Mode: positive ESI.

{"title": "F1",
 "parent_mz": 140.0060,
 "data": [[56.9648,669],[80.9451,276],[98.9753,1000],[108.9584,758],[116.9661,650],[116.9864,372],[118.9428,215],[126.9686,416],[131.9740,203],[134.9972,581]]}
Reads as inorganic or metal-containing ion. tR 4.0 min.

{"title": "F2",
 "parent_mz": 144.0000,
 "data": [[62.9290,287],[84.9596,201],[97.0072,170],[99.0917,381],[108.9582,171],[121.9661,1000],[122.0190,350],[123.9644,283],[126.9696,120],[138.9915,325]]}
Reads as inorganic or metal-containing ion. A better scan would help confirm this. tR 1.4 min.

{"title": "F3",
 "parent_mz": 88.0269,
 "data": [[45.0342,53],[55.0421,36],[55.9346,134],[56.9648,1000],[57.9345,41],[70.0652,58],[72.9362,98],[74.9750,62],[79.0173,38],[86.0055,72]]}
Reads as inorganic or metal-containing ion. A better scan would help confirm this. tR 6.1 min.

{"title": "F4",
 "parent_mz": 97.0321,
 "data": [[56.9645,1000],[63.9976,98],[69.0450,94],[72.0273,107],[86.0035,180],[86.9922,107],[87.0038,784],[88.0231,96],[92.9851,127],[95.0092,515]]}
Best ion formula, uncertain: C2H9O2S+. Another ion of the same compound would help confirm this. Some main peaks are unassigned, so the spectrum may be mixed. tR 5.3 min.

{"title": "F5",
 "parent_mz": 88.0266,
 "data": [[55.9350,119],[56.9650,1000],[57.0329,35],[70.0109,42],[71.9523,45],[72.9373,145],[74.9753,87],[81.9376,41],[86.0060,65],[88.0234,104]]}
Reads as inorganic or metal-containing ion. A better scan would help confirm this. tR 6.2 min.

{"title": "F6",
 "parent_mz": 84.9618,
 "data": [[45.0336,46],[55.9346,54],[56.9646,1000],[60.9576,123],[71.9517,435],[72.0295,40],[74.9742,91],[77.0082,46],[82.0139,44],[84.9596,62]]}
Reads as inorganic or metal-containing ion. tR 4.5 min.

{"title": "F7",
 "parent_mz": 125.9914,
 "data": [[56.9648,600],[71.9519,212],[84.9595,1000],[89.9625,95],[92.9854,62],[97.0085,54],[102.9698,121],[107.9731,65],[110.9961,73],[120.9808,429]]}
Reads as inorganic or metal-containing ion. tR 5.3 min.

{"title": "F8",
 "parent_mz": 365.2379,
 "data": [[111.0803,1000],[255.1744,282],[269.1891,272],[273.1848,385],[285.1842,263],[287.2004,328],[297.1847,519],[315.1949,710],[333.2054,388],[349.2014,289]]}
Reads as calcium adduct ion (CaC18H38O3Na+). tR 6.8 min.

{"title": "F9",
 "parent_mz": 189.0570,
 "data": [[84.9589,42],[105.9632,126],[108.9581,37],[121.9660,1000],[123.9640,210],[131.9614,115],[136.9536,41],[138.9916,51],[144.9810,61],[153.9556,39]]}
Reads as iron adduct ion (FeC7H17O2+). tR 5.0 min.

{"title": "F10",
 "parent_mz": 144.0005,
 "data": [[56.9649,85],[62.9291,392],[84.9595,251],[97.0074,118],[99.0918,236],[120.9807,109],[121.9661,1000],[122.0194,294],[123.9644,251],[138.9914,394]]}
Reads as inorganic or metal-containing ion. A better scan would help confirm this. tR 6.1 min.

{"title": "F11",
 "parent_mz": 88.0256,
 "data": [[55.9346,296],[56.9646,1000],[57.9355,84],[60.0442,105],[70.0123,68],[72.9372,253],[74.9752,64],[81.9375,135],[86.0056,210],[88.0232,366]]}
Reads as inorganic or metal-containing ion. A better scan would help confirm this. tR 5.4 min.

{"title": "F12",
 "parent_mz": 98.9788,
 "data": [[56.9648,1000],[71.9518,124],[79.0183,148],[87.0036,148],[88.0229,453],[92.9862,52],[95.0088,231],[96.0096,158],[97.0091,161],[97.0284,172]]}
Reads as inorganic or metal-containing ion. A better scan would help confirm this. tR 4.0 min.

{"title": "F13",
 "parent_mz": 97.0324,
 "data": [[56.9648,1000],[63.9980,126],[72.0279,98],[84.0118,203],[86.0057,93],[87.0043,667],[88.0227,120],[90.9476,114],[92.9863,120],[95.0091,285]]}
Best ion formula, uncertain: C2H9O2S+. Another ion of the same compound would help confirm this. Some main peaks are unassigned, so the spectrum may be mixed. tR 5.7 min.

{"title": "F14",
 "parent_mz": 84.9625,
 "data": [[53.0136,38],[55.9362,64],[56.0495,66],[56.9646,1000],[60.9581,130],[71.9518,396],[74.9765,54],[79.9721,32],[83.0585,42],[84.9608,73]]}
Reads as inorganic or metal-containing ion. tR 4.7 min.

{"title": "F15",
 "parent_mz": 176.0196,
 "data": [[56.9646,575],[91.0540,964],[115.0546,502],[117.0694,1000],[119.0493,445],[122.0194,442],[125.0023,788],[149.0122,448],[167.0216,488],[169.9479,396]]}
Reads as calcium adduct ion (CaC5H9N2ONa+). tR 4.6 min.

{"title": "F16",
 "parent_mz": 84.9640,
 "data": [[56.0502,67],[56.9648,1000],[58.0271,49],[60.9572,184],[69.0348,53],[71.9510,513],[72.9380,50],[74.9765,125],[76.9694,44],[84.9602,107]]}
Reads as inorganic or metal-containing ion. tR 4.3 min.

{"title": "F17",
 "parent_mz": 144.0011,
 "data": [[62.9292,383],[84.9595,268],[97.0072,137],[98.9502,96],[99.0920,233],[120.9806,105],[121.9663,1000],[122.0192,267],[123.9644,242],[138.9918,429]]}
Reads as inorganic or metal-containing ion. A better scan would help confirm this. tR 6.3 min.

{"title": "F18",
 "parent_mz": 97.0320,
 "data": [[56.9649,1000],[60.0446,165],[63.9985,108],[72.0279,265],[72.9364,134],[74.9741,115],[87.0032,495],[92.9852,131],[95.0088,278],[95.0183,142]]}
Reads as calcium adduct ion (CaC4H9+). tR 6.0 min.

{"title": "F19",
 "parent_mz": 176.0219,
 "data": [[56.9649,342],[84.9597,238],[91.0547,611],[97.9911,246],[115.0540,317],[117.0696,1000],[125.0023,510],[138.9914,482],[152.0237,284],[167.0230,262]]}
Reads as calcium adduct ion (CaC5H9N2ONa+). tR 4.2 min.

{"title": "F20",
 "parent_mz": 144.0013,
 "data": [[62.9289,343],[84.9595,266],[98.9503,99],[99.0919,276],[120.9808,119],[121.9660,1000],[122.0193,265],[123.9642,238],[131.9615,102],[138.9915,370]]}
Reads as inorganic or metal-containing ion. A better scan would help confirm this. tR 6.4 min.

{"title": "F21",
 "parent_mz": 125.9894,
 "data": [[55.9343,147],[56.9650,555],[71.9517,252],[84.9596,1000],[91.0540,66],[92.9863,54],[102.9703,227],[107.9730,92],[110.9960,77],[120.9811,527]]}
Reads as inorganic or metal-containing ion. tR 1.5 min.

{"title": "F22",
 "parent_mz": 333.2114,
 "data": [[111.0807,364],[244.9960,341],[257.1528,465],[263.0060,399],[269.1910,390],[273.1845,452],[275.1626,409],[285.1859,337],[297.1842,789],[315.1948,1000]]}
Reads as calcium adduct ion (CaC16H37O2S+). tR 7.0 min.

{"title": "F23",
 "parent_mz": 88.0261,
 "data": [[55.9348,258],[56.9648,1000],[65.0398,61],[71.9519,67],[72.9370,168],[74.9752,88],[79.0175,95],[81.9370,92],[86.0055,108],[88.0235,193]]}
Reads as inorganic or metal-containing ion. A better scan would help confirm this. tR 5.3 min.

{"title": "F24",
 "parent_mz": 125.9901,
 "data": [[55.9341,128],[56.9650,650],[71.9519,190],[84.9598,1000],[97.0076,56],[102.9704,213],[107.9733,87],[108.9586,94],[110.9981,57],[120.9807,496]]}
Reads as inorganic or metal-containing ion. tR 1.4 min.

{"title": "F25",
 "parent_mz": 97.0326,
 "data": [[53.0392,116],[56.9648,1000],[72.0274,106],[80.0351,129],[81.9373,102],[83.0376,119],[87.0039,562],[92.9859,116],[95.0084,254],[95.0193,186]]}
Best ion formula, uncertain: C2H9O2S+. Another ion of the same compound would help confirm this. Some main peaks are unassigned, so the spectrum may be mixed. tR 6.4 min.

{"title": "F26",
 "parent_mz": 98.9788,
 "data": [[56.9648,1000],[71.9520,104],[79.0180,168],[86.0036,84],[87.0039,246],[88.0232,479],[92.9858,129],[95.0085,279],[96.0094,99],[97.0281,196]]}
Reads as inorganic or metal-containing ion. A better scan would help confirm this. tR 3.9 min.

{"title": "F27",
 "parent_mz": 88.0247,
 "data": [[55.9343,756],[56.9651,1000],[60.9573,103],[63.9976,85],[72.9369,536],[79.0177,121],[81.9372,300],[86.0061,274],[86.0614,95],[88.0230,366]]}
Reads as inorganic or metal-containing ion. tR 2.1 min.

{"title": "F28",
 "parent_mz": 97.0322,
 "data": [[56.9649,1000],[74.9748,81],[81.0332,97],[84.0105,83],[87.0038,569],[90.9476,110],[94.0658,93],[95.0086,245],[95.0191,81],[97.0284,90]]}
Reads as calcium adduct ion (CaC4H9+). tR 6.1 min.

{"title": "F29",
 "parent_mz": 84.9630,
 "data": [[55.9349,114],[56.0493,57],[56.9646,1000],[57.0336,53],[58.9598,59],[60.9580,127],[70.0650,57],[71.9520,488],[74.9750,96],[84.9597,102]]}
Reads as inorganic or metal-containing ion. tR 2.9 min.

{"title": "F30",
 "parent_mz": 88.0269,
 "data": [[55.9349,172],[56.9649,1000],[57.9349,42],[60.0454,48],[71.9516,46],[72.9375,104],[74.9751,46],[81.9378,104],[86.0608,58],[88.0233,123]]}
Reads as inorganic or metal-containing ion. A better scan would help confirm this. tR 6.4 min.

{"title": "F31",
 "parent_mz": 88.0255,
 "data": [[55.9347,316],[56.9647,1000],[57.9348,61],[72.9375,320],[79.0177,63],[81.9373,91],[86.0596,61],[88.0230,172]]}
Reads as inorganic or metal-containing ion. tR 2.3 min.

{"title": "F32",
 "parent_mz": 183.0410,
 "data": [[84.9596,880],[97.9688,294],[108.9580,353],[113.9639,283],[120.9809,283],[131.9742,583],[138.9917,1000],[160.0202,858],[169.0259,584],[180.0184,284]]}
Reads as calcium adduct ion (CaC4H12N2O2Na+). A better scan would help confirm this. tR 5.9 min.

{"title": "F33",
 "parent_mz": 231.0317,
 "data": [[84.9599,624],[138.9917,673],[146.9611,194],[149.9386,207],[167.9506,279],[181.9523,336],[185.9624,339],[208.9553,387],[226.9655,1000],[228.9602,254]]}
Reads as inorganic or metal-containing ion. A better scan would help confirm this. tR 5.9 min.

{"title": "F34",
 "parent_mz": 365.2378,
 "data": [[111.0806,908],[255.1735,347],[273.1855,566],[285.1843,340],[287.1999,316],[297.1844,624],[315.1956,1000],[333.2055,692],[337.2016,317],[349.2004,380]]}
Reads as calcium adduct ion (CaC18H38O3Na+). tR 6.9 min.

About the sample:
Species: Psiadia dentata
Sample: method: MS/MS collision energy 20 eV, positive mode; material: leaves
Project: LC-MS/MS analysis of Psiadia dentata from Reunion Island
Tags: Psiadia, dentata, Reunion
Repository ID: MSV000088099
